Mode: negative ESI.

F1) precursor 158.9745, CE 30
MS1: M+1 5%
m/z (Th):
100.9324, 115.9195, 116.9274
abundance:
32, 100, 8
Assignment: Reads as inorganic or metal-containing ion. Confidence 0.80. RT = 38 s

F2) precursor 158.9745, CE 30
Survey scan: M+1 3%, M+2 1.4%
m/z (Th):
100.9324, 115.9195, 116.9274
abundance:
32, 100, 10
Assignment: Reads as inorganic or metal-containing ion. Confidence 0.80. RT = 40 s

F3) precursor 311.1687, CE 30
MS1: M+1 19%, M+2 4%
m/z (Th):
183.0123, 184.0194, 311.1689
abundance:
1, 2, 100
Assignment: Likely formula C17H28O3S ([M-H]-, ion C17H27O3S-). Class: Benzene and substituted derivatives. Confidence 0.99. RT = 43 s.
Structure candidates for C17H28O3S [M-H]-, most likely first: 4-undecan-2-ylbenzenesulfonic acid, CCCCCCCCCC(C)c1ccc(S(=O)(=O)O)cc1, p=19%; something else, p=81%
Fragment ions: 183.0123 C8H7O3S- (C9H20 lost); 184.0194 C8H8O3S-•; 311.1689 precursor

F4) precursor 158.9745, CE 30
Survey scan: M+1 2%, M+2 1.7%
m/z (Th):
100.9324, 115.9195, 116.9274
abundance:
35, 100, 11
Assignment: Reads as inorganic or metal-containing ion. Confidence 0.80. RT = 43 s

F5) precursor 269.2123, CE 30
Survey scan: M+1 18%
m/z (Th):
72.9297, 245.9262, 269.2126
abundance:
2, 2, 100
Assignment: Ion formula probably C16H29O3-. This scan alone may not settle the call. RT = 45 s

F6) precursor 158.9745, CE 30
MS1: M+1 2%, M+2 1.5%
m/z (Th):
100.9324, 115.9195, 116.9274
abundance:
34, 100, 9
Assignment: Reads as inorganic or metal-containing ion. Confidence 0.80. RT = 45 s

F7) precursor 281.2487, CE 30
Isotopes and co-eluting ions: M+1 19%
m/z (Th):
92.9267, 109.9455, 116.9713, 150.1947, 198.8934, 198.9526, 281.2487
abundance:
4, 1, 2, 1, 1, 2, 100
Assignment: Reads as inorganic or metal-containing ion. Confidence 0.80. RT = 47 s

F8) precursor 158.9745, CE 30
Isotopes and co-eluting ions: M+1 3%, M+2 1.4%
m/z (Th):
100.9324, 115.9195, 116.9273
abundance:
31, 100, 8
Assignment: Reads as inorganic or metal-containing ion. Confidence 0.80. RT = 48 s

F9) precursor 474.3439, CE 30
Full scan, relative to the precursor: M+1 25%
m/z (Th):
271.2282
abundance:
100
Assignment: Tentatively the lipid CAR 16:0;O (C23H45NO5, [M+CH3COO]-). Confidence 0.53. RT = 48 s.
Fragment ions: 271.2282 C16H31O3-

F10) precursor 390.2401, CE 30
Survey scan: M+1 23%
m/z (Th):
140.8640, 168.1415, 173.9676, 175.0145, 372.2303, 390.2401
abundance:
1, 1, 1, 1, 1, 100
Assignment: Likely formula C21H33N3O4 ([M-H]-, ion C21H32N3O4-). This scan alone may not settle the call. Confidence 0.85. RT = 49 s.
Structure candidates for C21H33N3O4 [M-H]-, most likely first: CC(C)(C)C(=O)Nc1cc(NC(=O)C(C)(C)C)c(O)c(NC(=O)C(C)(C)C)c1 (in silico), p=11%; CC(C)(C)NC(=O)c1cc(NC(=O)C(C)(C)C)c(O)c(NC(=O)C(C)(C)C)c1, p=5%; something else, p=84%
Fragment ions: 372.2303 C21H30N3O3- (H2O lost); 390.2401 precursor

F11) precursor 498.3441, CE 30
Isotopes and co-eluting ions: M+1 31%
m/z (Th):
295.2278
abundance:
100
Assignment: Tentatively the lipid CAR 18:2;O (C25H45NO5, [M+CH3COO]-). Confidence 0.51. RT = 49 s.
Fragment ions: 295.2278 C18H31O3-

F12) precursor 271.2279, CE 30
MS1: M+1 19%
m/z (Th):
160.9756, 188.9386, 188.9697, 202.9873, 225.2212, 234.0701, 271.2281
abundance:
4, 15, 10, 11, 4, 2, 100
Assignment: Ion formula probably C16H31O3-. May be an in-source fragment. RT = 49 s

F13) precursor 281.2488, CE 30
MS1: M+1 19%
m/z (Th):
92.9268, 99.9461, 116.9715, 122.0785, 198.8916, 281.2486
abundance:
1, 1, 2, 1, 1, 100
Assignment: Ion formula probably C18H33O2-. RT = 50 s

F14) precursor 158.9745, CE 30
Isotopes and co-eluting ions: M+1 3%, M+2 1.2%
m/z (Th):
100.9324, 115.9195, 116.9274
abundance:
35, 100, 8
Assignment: Reads as inorganic or metal-containing ion. Confidence 0.80. RT = 50 s

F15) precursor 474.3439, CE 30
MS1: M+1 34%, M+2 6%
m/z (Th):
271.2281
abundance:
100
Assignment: Ion formula probably C25H48NO7-. Another ion of the same compound would help confirm this. Confidence 0.85. RT = 51 s.
Fragment ions: 271.2281 C16H31O3-

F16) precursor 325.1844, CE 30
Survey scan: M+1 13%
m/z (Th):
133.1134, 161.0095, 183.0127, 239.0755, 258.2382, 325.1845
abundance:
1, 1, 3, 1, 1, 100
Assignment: Likely formula C18H30O3S ([M-H]-, ion C18H29O3S-). Class: Benzene and substituted derivatives. This scan alone may not settle the call. Confidence 0.93. RT = 51 s.
Structure candidates for C18H30O3S [M-H]-, most likely first: 4-dodecan-3-ylbenzenesulfonic acid, CCCCCCCCCC(CC)c1ccc(S(=O)(=O)O)cc1, p=16%; 4-dodecan-6-ylbenzenesulfonic acid, CCCCCCC(CCCCC)c1ccc(S(=O)(=O)O)cc1, p=11%; 4-dodecan-2-ylbenzenesulfonic acid, CCCCCCCCCCC(C)c1ccc(S(=O)(=O)O)cc1, p=6%; Dodecylbenzenesulfonic acid, CCCCCCCCCCCCc1ccc(S(=O)(=O)O)cc1, p=5%; something else, p=62%
Fragment ions: 183.0127 C8H7O3S- (C10H22 lost); 239.0755 C12H15O3S- (C6H14 lost); 325.1845 precursor

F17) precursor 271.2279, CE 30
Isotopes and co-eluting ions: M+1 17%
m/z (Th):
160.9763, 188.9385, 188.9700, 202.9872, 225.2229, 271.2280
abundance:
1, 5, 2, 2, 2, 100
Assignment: Ion formula probably C16H31O3-. May be an in-source fragment. RT = 52 s

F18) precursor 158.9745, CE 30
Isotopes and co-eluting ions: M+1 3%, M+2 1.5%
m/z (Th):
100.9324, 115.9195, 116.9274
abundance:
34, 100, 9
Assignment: Reads as inorganic or metal-containing ion. Confidence 0.80. RT = 53 s

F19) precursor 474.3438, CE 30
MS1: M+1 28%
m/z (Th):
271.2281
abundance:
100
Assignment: Ion formula probably C25H48NO7-. Another ion of the same compound would help confirm this. Confidence 0.84. RT = 53 s.
Fragment ions: 271.2281 C16H31O3-

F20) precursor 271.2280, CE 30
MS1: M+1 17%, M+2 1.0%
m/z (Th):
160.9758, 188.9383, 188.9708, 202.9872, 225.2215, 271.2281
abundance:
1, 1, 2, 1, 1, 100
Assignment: Ion formula probably C16H31O3-. May be an in-source fragment. RT = 54 s

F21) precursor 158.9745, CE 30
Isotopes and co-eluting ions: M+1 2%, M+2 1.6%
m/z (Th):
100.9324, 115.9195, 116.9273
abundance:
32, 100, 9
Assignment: Reads as inorganic or metal-containing ion. Confidence 0.80. RT = 55 s

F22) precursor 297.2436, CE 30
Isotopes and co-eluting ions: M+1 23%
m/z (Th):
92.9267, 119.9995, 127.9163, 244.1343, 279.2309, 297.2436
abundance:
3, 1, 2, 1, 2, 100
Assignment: Composition C18H33O3-; not identified further. This scan alone may not settle the call. RT = 56 s

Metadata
Species: Homo sapiens
Mass spectrometer: Thermo Q Exactive HF hybrid Orbitrap
Study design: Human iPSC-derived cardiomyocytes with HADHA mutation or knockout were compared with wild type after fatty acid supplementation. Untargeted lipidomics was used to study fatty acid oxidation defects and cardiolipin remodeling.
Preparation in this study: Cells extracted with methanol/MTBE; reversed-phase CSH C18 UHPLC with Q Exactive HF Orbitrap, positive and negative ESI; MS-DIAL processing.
Sample: genotype: HADHA knockout; method: reversed phase C18, negative mode; mass range: lowmz; time: 6 days; treatment: fatty acid supplementation; material: iPSC-derived cardiomyocytes
Data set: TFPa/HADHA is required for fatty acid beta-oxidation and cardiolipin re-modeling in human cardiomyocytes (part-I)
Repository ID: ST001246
